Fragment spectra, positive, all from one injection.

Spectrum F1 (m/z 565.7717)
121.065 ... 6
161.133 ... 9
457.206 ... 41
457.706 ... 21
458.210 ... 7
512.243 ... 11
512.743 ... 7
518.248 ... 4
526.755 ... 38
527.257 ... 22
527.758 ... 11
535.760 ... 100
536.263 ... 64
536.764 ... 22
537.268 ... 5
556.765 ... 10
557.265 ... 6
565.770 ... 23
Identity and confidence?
Losses from the precursor: CH2O to 535.760. Small ions: 161.133 C12H17+, 121.065 C8H9O+. Observed at 4.3 min.

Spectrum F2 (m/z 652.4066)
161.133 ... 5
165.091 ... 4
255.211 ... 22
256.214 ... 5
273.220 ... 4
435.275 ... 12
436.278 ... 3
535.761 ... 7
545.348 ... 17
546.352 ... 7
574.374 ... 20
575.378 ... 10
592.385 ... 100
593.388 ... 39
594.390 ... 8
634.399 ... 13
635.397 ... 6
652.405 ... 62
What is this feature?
C35H58NO10+; most likely C35H57NO10 as [M+H]+. No structure assigned. Observed at 4.3 min.
Peaks: m/z 161.133 C12H17+ | m/z 255.211 C19H27+ | m/z 435.275 C25H39O6+ | m/z 545.348 C32H49O7+ | m/z 574.374 C33H52NO7+ (loss of C2H6O3) | m/z 592.385 C33H54NO8+ (loss of C2H4O2) | m/z 652.405 C35H58NO10+ (precursor)
Ranked candidates for C35H57NO10 [M+H]+: CC(=O)OC1CC(CO)CNC12OC1CC3C4CCC5CC(OC6OC(CO)C(O)C(O)C6O)CCC5(C)C4CCC3(C)C1C2C (in silico), p=0.21 | none of these, p=0.79

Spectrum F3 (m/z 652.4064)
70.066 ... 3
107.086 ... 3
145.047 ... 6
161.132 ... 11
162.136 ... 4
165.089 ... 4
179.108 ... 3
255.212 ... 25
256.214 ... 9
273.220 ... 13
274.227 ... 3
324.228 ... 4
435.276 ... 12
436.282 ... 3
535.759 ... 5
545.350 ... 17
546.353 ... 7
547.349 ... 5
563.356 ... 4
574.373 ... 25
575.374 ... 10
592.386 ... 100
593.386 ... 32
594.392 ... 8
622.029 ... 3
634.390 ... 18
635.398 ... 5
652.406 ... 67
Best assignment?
C35H58NO10+; most likely C35H57NO10 as [M+H]+. No structure assigned. Class: Steroids and steroid derivatives. This scan alone may not settle the call. Observed at 4.4 min.
Peaks: m/z 161.132 C12H17+ | m/z 273.220 C19H29O+ | m/z 574.373 C33H52NO7+ (loss of C2H6O3) | m/z 592.386 C33H54NO8+ (loss of C2H4O2) | m/z 652.406 C35H58NO10+ (precursor)
Ranked candidates for C35H57NO10 [M+H]+: CC(=O)OC1CC(CO)CNC12OC1CC3C4CCC5CC(OC6OC(CO)C(O)C(O)C6O)CCC5(C)C4CCC3(C)C1C2C (in silico), p=0.12 | none of these, p=0.88

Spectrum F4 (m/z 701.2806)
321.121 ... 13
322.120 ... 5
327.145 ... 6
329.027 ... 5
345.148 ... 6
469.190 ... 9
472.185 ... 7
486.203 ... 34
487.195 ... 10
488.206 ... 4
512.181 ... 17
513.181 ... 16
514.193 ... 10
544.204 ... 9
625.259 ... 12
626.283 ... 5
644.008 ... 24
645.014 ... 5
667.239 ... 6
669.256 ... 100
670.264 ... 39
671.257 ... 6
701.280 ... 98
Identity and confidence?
Composition C35H42N4NaO10+; not identified further. This scan alone may not settle the call. Observed at 4.4 min.

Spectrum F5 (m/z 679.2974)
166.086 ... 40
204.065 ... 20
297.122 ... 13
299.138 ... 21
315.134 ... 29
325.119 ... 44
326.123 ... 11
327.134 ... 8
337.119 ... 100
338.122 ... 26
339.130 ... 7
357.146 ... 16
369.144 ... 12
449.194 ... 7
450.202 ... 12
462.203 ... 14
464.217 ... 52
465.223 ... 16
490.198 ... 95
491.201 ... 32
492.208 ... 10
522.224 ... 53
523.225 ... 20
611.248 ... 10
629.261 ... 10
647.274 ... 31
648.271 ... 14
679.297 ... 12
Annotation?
Tentatively Hv-NCC-1, COC(=O)C1C(=O)c2c([nH]c(Cc3[nH]c(C=O)c(C)c3CCO)c2C)C1c1[nH]c(CC2NC(=O)C(C(O)CO)=C2C)c(C)c1CCC(=O)O (C35H42N4O10, [M+H]+). Observed at 4.5 min.
Peaks: m/z 166.086 C9H12NO2+ | m/z 204.065 C11H10NO3+ | m/z 297.122 C17H17N2O3+ | m/z 299.138 C17H19N2O3+ | m/z 315.134 C17H19N2O4+ | m/z 325.119 C18H17N2O4+ | m/z 327.134 C18H19N2O4+ | m/z 337.119 C19H17N2O4+ | m/z 339.130 C14H19N4O6+ | m/z 357.146 C19H21N2O5+ | m/z 369.144 C20H21N2O5+ | m/z 450.202 C25H28N3O5+ | m/z 464.217 C26H30N3O5+ | m/z 522.224 C28H32N3O7+ | m/z 611.248 C34H35N4O7+ (loss of CH8O3) | m/z 629.261 C34H37N4O8+ (loss of CH6O2) | m/z 679.297 C35H43N4O10+ (precursor)
Ranked candidates for C35H42N4O10 [M+H]+: Hv-NCC-1, COC(=O)C1C(=O)c2c([nH]c(Cc3[nH]c(C=O)c(C)c3CCO)c2C)C1c1[nH]c(CC2NC(=O)C(C(O)CO)=C2C)c(C)c1CCC(=O)O, p=0.69 | none of these, p=0.31

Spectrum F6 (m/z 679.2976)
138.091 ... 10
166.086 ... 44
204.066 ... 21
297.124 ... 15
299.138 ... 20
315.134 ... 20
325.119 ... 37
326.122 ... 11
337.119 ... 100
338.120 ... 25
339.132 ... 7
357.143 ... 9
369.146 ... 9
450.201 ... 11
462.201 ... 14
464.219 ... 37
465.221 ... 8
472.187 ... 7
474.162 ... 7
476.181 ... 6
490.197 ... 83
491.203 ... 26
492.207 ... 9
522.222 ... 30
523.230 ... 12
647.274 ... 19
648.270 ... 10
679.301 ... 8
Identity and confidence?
Tentatively Hv-NCC-1, COC(=O)C1C(=O)c2c([nH]c(Cc3[nH]c(C=O)c(C)c3CCO)c2C)C1c1[nH]c(CC2NC(=O)C(C(O)CO)=C2C)c(C)c1CCC(=O)O (C35H42N4O10, [M+H]+). Class: Tetrapyrroles and derivatives. Observed at 4.5 min.
Peaks: m/z 138.091 C8H12NO+ | m/z 166.086 C9H12NO2+ | m/z 204.066 C11H10NO3+ | m/z 297.124 C17H17N2O3+ | m/z 299.138 C17H19N2O3+ | m/z 315.134 C17H19N2O4+ | m/z 325.119 C18H17N2O4+ | m/z 337.119 C19H17N2O4+ | m/z 339.132 C19H19N2O4+ | m/z 357.143 C19H21N2O5+ | m/z 369.146 C20H21N2O5+ | m/z 450.201 C25H28N3O5+ | m/z 462.201 C26H28N3O5+ | m/z 472.187 C27H26N3O5+ | m/z 476.181 C26H26N3O6+ | m/z 490.197 C27H28N3O6+ | m/z 522.222 C28H32N3O7+ | m/z 679.301 C35H43N4O10+ (precursor)
Ranked candidates for C35H42N4O10 [M+H]+: Hv-NCC-1, COC(=O)C1C(=O)c2c([nH]c(Cc3[nH]c(C=O)c(C)c3CCO)c2C)C1c1[nH]c(CC2NC(=O)C(C(O)CO)=C2C)c(C)c1CCC(=O)O, p=0.69 | none of these, p=0.31

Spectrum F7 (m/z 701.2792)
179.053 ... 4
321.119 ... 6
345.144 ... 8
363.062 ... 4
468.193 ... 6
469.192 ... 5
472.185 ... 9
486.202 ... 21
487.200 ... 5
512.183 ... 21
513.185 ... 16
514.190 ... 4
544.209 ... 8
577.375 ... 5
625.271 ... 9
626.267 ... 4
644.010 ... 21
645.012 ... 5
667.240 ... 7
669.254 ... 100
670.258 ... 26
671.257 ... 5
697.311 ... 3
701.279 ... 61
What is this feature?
Tentatively Hv-NCC-1, COC(=O)C1C(=O)c2c([nH]c(Cc3[nH]c(C=O)c(C)c3CCO)c2C)C1c1[nH]c(CC2NC(=O)C(C(O)CO)=C2C)c(C)c1CCC(=O)O (C35H42N4O10, [M+Na]+). Class: Tetrapyrroles and derivatives. This scan alone may not settle the call. Observed at 4.5 min.
Peaks: m/z 179.053 C5H8N4NaO2+ | m/z 669.254 C34H38N4NaO9+ (loss of CH4O) | m/z 701.279 C35H42N4NaO10+ (precursor)
Ranked candidates for C35H42N4O10 [M+Na]+: Hv-NCC-1, COC(=O)C1C(=O)c2c([nH]c(Cc3[nH]c(C=O)c(C)c3CCO)c2C)C1c1[nH]c(CC2NC(=O)C(C(O)CO)=C2C)c(C)c1CCC(=O)O, p=0.66 | none of these, p=0.34

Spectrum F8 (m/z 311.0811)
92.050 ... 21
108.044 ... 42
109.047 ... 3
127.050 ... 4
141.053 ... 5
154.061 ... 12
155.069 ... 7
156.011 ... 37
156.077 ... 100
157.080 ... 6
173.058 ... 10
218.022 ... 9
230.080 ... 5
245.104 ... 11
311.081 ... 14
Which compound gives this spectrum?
[M+H]+ of C12H14N4O4S, probably Sulfadimethoxine, COc1cc(NS(=O)(=O)c2ccc(N)cc2)nc(OC)n1. Class: Benzene and substituted derivatives. Observed at 4.6 min.
Peaks: m/z 92.050 C6H6N+ (*c1ccc(N)cc1) | m/z 108.044 C6H6NO+ | m/z 154.061 C6H8N3O2+ (*Nc1cc(OC)nc(OC)n1) | m/z 156.011 C6H6NO2S+ (*S(=O)(=O)c1ccc(N)cc1) | m/z 156.077 C6H10N3O2+ (*Nc1cc(OC)nc(OC)n1) | m/z 218.022 C6H8N3O4S+ (*S(=O)(=O)Nc1cc(OC)nc(OC)n1) | m/z 245.104 C12H13N4O2+ (loss of H2O2S) | m/z 311.081 C12H15N4O4S+ (precursor)
Ranked candidates for C12H14N4O4S [M+H]+: Sulfadimethoxine, COc1cc(NS(=O)(=O)c2ccc(N)cc2)nc(OC)n1, p=0.79 | sulphamoprine, COc1cc(OC)nc(NS(=O)(=O)c2ccc(N)cc2)n1, p=0.09 | Sulfadoxine, COc1ncnc(NS(=O)(=O)c2ccc(N)cc2)c1OC, p=0.05 | none of these, p=0.07

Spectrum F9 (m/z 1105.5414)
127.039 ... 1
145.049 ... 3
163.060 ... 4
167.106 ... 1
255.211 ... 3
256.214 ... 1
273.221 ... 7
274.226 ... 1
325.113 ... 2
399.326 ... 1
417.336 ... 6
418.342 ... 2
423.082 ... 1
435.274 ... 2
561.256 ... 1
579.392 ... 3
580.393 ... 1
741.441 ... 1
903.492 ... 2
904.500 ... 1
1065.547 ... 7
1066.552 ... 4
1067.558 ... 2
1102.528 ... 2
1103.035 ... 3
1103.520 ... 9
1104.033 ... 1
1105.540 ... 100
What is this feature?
Best ion formula, uncertain: C51H86NaO24+. Observed at 4.6 min.
Peaks: m/z 127.039 C6H7O3+ | m/z 145.049 C6H9O4+ | m/z 163.060 C6H11O5+ | m/z 167.106 C10H15O2+ | m/z 255.211 C19H27+ | m/z 273.221 C19H29O+ | m/z 325.113 C12H21O10+ | m/z 399.326 C27H43O2+ | m/z 417.336 C27H45O3+ | m/z 435.274 C25H39O6+ | m/z 1105.540 C51H86NaO24+ (precursor)

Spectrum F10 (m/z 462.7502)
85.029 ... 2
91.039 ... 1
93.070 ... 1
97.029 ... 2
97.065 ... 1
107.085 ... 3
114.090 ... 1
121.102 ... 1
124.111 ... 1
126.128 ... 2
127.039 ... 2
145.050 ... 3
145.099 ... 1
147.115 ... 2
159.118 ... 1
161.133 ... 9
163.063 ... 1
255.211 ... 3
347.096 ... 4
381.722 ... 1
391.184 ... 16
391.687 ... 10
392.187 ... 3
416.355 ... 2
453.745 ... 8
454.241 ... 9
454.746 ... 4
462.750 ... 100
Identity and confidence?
Small ions: 161.133 C12H17+, 127.039 C6H7O3+, 126.128 C8H16N+, 124.111 C8H14N+, 107.085 C8H11+, 97.065 C6H9O+, 97.029 C5H5O2+, 93.070 C7H9+, 91.039 C3H7O3+, 85.029 C4H5O2+. Observed at 4.7 min.

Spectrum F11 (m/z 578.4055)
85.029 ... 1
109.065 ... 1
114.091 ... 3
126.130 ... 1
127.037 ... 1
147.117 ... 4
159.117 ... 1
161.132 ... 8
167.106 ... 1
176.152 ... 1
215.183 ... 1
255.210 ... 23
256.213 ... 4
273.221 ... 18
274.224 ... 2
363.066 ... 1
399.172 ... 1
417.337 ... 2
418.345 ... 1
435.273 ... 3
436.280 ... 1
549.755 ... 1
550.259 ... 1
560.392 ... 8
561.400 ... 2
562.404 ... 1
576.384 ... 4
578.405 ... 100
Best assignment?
C33H56NO7+; most likely C33H55NO7 as [M+H]+. No structure assigned. Observed at 4.7 min.
Peaks: m/z 85.029 C4H5O2+ | m/z 109.065 C7H9O+ | m/z 114.091 C6H12NO+ | m/z 147.117 C11H15+ | m/z 159.117 C12H15+ | m/z 161.132 C12H17+ | m/z 167.106 C10H15O2+ | m/z 255.210 C19H27+ | m/z 273.221 C19H29O+ | m/z 417.337 C27H45O3+ | m/z 418.345 C30H44N+ | m/z 435.273 C25H39O6+ | m/z 560.392 C33H54NO6+ (loss of H2O) | m/z 578.405 C33H56NO7+ (precursor)
Ranked candidates for C33H55NO7 [M+H]+: CC1CCC2(NC1)OC1CC3C4CCC5CC(OC6OC(CO)C(O)C(O)C6O)CCC5(C)C4CCC3(C)C1C2C, p=0.47 | none of these, p=0.53

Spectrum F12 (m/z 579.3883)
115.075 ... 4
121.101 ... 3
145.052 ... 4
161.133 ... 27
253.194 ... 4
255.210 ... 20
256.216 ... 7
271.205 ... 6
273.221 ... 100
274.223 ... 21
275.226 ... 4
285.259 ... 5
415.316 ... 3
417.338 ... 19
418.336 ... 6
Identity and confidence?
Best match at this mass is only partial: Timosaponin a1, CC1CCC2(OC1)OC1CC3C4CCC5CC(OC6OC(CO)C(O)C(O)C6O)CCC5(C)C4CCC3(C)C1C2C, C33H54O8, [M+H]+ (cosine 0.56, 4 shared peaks). Observed at 4.8 min.

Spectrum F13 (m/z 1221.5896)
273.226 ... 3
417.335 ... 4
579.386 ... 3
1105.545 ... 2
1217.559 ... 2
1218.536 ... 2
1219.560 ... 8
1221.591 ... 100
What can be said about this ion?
Best ion formula, uncertain: C56H94NaO27+. Observed at 4.8 min.

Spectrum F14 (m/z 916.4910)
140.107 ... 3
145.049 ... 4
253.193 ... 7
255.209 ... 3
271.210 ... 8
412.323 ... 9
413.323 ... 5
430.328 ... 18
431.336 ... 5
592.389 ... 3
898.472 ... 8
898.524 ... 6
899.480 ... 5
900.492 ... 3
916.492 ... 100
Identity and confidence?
C45H74NO18+; most likely C45H73NO18 as [M+H]+. No structure assigned. Observed at 4.9 min.

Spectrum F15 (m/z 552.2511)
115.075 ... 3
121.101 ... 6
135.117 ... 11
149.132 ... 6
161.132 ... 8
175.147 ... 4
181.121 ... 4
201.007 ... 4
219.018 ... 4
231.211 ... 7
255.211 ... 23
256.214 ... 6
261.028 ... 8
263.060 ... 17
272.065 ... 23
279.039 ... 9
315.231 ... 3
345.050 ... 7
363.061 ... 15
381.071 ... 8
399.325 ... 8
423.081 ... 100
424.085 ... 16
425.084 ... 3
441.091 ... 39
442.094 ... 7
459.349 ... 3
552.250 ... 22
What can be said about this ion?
Small ions: 161.132 C12H17+, 149.132 C11H17+, 135.117 C10H15+, 121.101 C9H13+. Observed at 5.2 min.

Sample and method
Source given for the study: food metagenome
Mass spectrometer: maXis
Preparation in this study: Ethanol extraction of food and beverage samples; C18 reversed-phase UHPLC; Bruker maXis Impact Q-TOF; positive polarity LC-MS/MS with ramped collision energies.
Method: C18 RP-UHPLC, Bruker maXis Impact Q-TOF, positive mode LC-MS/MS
Extract: ethanol
Material: food and beverage
Dataset: Global Foodomics dataset 3500
Tags: food
